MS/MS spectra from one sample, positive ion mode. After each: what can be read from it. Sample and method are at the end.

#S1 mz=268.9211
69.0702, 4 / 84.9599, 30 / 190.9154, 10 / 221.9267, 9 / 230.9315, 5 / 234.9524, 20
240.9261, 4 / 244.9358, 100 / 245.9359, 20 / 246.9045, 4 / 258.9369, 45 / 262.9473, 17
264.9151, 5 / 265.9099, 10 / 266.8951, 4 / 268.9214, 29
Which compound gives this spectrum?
Likely inorganic or metal-containing ion. Estimated probability 0.80. RT 0.2 min.

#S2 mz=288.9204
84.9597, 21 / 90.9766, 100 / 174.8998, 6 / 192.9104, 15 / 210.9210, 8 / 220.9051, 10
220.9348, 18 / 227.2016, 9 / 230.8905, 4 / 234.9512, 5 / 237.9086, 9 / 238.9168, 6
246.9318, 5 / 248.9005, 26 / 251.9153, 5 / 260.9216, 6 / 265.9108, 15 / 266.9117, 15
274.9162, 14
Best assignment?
Likely inorganic or metal-containing ion. Estimated probability 0.80. RT 0.2 min.

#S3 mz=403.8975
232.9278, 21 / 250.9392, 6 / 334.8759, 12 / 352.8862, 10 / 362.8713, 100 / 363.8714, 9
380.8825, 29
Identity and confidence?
Likely inorganic or metal-containing ion. Estimated probability 0.80. RT 0.2 min.

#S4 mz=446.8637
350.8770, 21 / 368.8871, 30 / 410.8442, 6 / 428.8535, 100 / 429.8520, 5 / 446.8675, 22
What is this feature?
Likely inorganic or metal-containing ion. Estimated probability 0.80. RT 0.2 min.

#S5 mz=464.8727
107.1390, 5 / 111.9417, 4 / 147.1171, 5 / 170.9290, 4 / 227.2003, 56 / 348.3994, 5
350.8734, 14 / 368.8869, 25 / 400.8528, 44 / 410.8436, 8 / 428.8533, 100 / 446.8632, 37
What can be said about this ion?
Likely inorganic or metal-containing ion. Estimated probability 0.80. RT 0.2 min.

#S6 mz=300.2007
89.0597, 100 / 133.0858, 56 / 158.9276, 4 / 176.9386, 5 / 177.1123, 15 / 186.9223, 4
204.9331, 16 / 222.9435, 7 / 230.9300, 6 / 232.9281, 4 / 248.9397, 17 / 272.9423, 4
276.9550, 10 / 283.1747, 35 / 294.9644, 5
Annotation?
Likely Hexaethylene glycol, OCCOCCOCCOCCOCCOCCO (C12H26O7, [M+NH4]+). This scan alone may not settle the call. Estimated probability 0.77. RT 0.2 min.
Candidates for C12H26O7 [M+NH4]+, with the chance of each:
- Hexaethylene glycol, OCCOCCOCCOCCOCCOCCO (77%)
- none of these (23%)
Peak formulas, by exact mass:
- 283.1747 C12H27O7+ (loss of NH3)
- 89.0597 C4H9O2+

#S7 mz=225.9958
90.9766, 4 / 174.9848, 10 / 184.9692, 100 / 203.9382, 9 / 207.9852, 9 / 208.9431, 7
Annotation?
Likely inorganic or metal-containing ion. Estimated probability 0.80. RT 0.2 min.

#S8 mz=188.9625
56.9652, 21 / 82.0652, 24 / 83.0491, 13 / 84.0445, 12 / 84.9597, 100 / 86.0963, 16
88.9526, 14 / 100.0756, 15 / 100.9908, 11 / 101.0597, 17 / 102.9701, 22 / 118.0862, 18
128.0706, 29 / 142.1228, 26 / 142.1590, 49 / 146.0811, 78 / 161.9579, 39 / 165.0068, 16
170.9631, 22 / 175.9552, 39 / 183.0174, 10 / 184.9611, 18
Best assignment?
No annotation. RT 0.2 min.

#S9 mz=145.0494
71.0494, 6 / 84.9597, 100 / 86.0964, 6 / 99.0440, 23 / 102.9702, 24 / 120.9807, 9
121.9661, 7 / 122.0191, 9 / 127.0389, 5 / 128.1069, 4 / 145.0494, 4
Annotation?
Best ion formula, uncertain: C6H9O4+. Much of the strong signal is not assigned to this ion. RT 0.2 min.

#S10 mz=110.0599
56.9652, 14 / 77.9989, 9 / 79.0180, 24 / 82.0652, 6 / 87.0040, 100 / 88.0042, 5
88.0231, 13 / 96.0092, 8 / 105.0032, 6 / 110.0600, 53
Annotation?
Best ion formula, uncertain: C6H8NO+. This scan alone may not settle the call. Much of the strong signal is not assigned to this ion. RT 0.2 min.

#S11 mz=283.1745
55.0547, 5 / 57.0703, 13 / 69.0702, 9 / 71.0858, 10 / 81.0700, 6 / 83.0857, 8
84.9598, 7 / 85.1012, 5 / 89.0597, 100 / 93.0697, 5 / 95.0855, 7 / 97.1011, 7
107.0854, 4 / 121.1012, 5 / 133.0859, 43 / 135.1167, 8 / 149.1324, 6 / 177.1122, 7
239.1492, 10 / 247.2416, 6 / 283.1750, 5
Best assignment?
[M+H]+ of C12H26O7; probably Hexaethylene glycol, OCCOCCOCCOCCOCCOCCO or a near isomer. Estimated probability 0.80. RT 0.2 min.
Candidates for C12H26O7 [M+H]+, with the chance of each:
- Hexaethylene glycol, OCCOCCOCCOCCOCCOCCO (41%)
- none of these (59%)
Peak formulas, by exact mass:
- 283.1750 C12H27O7+ precursor
- 239.1492 C10H23O6+ (loss of C2H4O)
- 177.1122 C8H17O4+
- 149.1324 C11H17+
- 135.1167 C10H15+
- 121.1012 C9H13+
- 107.0854 C8H11+
- 97.1011 C7H13+
- 95.0855 C7H11+
- 93.0697 C7H9+
- 89.0597 C4H9O2+
- 85.1012 C6H13+
- 83.0857 C6H11+
- 81.0700 C6H9+
- 71.0858 C5H11+
- 69.0702 C5H9+
- 57.0703 C4H9+
- 55.0547 C4H7+

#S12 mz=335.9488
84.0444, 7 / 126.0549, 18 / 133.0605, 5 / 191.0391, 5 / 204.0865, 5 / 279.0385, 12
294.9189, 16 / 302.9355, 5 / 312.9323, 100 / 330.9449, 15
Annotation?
Likely inorganic or metal-containing ion. This scan alone may not settle the call. Estimated probability 0.78. RT 0.2 min.

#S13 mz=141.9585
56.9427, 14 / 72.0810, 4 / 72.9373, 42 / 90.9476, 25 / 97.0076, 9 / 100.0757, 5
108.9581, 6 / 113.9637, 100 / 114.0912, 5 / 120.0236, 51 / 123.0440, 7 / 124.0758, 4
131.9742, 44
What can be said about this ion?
Likely inorganic or metal-containing ion. Estimated probability 0.80. RT 0.2 min.

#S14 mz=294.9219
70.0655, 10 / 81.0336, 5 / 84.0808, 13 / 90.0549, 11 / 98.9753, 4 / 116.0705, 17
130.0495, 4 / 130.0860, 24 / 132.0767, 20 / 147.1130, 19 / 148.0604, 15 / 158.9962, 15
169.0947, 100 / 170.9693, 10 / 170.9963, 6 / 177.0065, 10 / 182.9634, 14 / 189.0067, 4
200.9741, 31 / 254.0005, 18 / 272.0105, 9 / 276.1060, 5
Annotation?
Likely inorganic or metal-containing ion. This scan alone may not settle the call. Estimated probability 0.78. RT 0.2 min.

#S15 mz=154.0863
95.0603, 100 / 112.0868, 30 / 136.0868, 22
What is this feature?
Best ion formula, uncertain: C8H12NO2+. This scan alone may not settle the call. Much of the strong signal is not assigned to this ion. RT 0.3 min.

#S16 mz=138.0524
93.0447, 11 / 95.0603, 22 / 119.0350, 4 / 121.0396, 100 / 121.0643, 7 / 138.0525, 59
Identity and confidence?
Best ion formula, uncertain: C5H9NNaO2+. May be an in-source fragment. RT 0.3 min.

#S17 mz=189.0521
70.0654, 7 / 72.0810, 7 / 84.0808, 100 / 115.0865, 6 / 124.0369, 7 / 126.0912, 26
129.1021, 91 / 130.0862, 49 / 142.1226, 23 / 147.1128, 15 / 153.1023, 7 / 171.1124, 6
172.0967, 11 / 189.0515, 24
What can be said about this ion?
Low-mass fragments fit 84.0808 C5H10N+, 72.0810 C4H10N+, 70.0654 C4H8N+. Possible markers: 84.0808 (lysine or pipecolate immonium). RT 0.3 min.

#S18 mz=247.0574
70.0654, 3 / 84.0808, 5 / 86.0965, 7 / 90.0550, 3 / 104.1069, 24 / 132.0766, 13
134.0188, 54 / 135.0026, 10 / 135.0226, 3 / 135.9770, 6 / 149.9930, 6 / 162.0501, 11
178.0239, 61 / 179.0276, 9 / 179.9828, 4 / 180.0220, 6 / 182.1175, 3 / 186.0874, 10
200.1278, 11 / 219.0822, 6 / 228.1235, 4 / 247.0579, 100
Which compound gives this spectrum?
Low-mass fragments fit 90.0550 C3H8NO2+, 86.0965 C5H12N+, 84.0808 C5H10N+, 70.0654 C4H8N+. RT 0.3 min.

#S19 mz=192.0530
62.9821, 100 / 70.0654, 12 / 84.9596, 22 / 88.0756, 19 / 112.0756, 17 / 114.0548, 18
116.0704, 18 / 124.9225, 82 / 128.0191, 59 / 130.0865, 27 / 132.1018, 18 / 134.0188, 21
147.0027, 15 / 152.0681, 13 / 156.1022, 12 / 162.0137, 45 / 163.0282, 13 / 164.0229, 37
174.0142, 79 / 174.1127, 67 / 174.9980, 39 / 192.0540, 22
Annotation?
Best ion formula, uncertain: C7H11KN3O+. This ion alone may not settle the call. RT 0.3 min.

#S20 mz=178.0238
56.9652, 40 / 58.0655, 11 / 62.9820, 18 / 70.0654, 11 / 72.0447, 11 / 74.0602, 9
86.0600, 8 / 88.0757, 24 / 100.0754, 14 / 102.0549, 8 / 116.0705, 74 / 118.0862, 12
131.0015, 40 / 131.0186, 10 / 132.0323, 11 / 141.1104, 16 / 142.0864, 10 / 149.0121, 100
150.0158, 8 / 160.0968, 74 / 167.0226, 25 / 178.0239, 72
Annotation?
No annotation. RT 0.3 min.

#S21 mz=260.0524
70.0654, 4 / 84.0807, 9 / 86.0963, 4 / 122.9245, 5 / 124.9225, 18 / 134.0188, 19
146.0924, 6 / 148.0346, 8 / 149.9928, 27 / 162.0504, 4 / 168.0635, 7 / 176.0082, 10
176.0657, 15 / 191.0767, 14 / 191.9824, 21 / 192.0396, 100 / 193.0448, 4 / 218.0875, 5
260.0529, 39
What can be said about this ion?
Unassigned. RT 0.3 min.

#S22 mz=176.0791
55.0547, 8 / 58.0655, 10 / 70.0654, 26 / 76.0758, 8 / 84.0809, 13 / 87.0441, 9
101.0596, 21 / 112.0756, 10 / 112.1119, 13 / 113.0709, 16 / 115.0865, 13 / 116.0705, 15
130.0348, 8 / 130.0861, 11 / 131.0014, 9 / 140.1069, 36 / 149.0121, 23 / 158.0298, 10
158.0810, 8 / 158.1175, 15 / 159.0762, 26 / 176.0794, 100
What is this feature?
The ion is C7H11N3NaO+. This ion alone may not settle the call. RT 0.3 min.

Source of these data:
Organism or sample type: Homo sapiens
Instrument: Q Exactive
Study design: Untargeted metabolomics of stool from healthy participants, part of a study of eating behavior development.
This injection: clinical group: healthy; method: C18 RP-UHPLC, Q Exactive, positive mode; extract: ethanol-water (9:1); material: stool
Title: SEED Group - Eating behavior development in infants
Keywords: Metabolomics
